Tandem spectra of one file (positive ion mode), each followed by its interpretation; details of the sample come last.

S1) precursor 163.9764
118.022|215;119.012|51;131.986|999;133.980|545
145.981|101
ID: Likely inorganic or metal-containing ion. A better scan would help confirm this. Retention 1.4 min.

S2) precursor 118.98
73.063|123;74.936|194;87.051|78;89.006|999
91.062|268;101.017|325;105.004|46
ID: Likely inorganic or metal-containing ion. A better scan would help confirm this. Retention 1.4 min.

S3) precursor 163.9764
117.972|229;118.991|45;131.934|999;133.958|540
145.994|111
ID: Likely inorganic or metal-containing ion. A better scan would help confirm this. Retention 1.4 min.

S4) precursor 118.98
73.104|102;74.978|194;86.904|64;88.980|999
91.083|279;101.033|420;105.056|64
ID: Likely inorganic or metal-containing ion. A better scan would help confirm this. Retention 1.4 min.

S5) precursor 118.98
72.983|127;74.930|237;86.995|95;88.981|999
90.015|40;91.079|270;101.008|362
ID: Likely inorganic or metal-containing ion. A better scan would help confirm this. Retention 1.5 min.

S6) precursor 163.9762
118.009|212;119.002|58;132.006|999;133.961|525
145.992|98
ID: Likely inorganic or metal-containing ion. A better scan would help confirm this. Retention 1.5 min.

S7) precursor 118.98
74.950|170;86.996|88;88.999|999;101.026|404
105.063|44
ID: Likely inorganic or metal-containing ion. A better scan would help confirm this. Retention 1.5 min.

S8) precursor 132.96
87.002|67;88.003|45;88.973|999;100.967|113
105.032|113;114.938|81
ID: Likely inorganic or metal-containing ion. A better scan would help confirm this. Retention 1.5 min.

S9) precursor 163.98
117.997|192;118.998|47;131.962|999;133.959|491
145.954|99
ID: Likely inorganic or metal-containing ion. A better scan would help confirm this. Retention 1.5 min.

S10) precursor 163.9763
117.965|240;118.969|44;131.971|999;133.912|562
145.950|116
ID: Likely inorganic or metal-containing ion. Retention 1.5 min.

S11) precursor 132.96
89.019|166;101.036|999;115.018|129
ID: Likely inorganic or metal-containing ion. A better scan would help confirm this. Retention 1.5 min.

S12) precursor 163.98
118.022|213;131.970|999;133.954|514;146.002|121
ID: Likely inorganic or metal-containing ion. A better scan would help confirm this. Retention 1.5 min.

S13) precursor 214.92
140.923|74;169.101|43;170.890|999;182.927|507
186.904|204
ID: Likely inorganic or metal-containing ion. A better scan would help confirm this. Retention 1.6 min.

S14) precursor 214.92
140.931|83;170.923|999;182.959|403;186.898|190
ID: Likely inorganic or metal-containing ion. Retention 1.6 min.

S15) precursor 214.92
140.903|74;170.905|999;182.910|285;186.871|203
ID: Likely inorganic or metal-containing ion. Retention 1.6 min.

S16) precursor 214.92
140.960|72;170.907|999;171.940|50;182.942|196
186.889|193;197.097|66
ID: Likely inorganic or metal-containing ion. A better scan would help confirm this. Retention 1.7 min.

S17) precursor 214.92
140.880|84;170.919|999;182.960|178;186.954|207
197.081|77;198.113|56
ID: Likely inorganic or metal-containing ion. A better scan would help confirm this. Retention 1.7 min.

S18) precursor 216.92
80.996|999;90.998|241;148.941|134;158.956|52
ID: Likely inorganic or metal-containing ion. A better scan would help confirm this. Retention 1.8 min.

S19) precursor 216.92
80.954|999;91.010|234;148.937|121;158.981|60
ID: Likely inorganic or metal-containing ion. A better scan would help confirm this. Retention 1.8 min.

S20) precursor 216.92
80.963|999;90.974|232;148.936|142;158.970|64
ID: Likely inorganic or metal-containing ion. A better scan would help confirm this. Retention 1.8 min.

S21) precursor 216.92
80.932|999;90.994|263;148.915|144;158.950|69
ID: Likely inorganic or metal-containing ion. A better scan would help confirm this. Retention 1.8 min.

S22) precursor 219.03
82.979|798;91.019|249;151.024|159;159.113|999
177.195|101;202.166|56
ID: Likely inorganic or metal-containing ion. A better scan would help confirm this. Retention 1.8 min.

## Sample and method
Acquired on: LTQ Orbitrap Velos (Thermo Scientific)
Run type: pooled QC
Dataset: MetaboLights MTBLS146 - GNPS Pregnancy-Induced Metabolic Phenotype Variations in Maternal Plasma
